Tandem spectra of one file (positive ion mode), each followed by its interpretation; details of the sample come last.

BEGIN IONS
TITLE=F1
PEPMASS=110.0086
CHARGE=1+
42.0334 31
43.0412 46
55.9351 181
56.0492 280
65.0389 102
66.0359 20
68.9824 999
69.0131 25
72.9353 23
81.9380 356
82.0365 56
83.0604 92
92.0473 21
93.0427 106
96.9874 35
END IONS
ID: Reads as inorganic or metal-containing ion. Confidence 0.80.

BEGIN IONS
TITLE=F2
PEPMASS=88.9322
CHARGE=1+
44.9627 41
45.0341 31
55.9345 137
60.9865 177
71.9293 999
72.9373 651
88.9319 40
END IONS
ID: Reads as inorganic or metal-containing ion. Confidence 0.80.

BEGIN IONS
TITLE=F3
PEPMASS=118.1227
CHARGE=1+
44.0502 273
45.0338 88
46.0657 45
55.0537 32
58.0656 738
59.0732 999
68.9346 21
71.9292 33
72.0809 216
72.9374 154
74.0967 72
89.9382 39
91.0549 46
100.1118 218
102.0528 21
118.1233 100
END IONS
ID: Neutral losses: H2O to 100.1118, C2H6O to 72.0809. [M+H]+ of C6H15NO, probably N,N-Diethylethanolamine, CCN(CC)CCO. Likely class: Organonitrogen compounds. Confidence 0.79.
Possible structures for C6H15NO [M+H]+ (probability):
N,N-Diethylethanolamine, CCN(CC)CCO, p=79%
not listed, p=21%

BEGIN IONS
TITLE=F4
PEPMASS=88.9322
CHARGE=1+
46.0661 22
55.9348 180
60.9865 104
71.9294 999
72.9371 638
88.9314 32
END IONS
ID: Reads as inorganic or metal-containing ion. Confidence 0.80.

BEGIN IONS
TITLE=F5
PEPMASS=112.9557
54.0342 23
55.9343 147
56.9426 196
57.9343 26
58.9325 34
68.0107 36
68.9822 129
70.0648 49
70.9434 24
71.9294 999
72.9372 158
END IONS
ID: Reads as inorganic or metal-containing ion. Confidence 0.80.

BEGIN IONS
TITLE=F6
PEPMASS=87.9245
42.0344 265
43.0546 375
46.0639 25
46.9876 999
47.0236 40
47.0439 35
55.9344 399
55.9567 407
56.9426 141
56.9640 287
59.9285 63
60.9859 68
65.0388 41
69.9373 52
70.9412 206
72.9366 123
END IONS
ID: Reads as inorganic or metal-containing ion. Confidence 0.80.

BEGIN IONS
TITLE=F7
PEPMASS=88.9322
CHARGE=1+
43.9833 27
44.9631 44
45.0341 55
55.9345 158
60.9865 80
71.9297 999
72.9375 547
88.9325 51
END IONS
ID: Reads as inorganic or metal-containing ion. Confidence 0.80.

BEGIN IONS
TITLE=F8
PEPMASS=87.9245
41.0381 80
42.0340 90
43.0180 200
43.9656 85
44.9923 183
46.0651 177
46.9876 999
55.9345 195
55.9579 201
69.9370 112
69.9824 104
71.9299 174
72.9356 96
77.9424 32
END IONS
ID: Reads as inorganic or metal-containing ion. Confidence 0.80.

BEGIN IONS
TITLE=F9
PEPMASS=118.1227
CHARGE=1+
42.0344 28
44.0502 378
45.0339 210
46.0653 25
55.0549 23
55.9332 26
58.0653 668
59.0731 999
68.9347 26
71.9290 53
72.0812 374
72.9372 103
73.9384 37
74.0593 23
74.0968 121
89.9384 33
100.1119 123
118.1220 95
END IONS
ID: Neutral losses: H2O to 100.1119, C2H6O to 72.0812. [M+H]+ of C6H15NO, probably N,N-Diethylethanolamine, CCN(CC)CCO. Likely class: Organonitrogen compounds. Confidence 0.79.
Possible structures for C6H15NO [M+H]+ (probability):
N,N-Diethylethanolamine, CCN(CC)CCO, p=79%
not listed, p=21%

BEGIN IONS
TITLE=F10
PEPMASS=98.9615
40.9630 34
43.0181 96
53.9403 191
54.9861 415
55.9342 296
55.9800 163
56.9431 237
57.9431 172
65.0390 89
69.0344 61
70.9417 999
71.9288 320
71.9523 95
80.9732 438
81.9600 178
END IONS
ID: Reads as inorganic or metal-containing ion. Confidence 0.80.

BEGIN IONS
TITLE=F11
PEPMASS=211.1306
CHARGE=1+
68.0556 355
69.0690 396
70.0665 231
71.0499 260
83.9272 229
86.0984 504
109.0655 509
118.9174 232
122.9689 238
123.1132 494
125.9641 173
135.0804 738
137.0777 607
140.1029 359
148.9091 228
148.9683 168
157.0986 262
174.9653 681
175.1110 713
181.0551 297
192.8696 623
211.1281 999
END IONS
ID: Neutral losses: 3 H2O to 157.0986. Fragments with one fitting formula: 135.0804 C9H11O+, 69.0690 C5H9+.

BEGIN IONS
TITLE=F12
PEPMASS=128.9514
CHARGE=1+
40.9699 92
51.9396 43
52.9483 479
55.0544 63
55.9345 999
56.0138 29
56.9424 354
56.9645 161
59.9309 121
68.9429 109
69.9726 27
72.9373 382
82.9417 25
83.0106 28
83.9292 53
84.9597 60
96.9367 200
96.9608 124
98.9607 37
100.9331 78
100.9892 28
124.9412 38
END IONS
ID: Reads as inorganic or metal-containing ion. Confidence 0.80.

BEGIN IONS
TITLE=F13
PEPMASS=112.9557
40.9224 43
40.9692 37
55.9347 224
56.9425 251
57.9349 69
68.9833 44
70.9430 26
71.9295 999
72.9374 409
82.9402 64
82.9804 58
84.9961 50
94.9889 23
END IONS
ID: Reads as inorganic or metal-containing ion. Confidence 0.80.

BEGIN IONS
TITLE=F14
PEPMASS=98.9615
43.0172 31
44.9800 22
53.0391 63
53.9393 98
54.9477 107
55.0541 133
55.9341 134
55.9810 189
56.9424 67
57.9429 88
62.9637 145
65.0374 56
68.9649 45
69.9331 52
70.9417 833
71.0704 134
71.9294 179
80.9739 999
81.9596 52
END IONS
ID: Reads as inorganic or metal-containing ion. Confidence 0.80.

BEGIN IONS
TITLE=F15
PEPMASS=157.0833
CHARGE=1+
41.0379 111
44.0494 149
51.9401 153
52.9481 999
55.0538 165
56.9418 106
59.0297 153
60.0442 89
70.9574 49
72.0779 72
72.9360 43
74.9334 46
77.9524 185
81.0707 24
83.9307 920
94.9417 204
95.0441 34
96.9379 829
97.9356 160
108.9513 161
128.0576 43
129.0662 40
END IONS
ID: No confident match or formula.

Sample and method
Organism: Homo sapiens
Instrument: 6545 Q-TOF LC/MS
Title: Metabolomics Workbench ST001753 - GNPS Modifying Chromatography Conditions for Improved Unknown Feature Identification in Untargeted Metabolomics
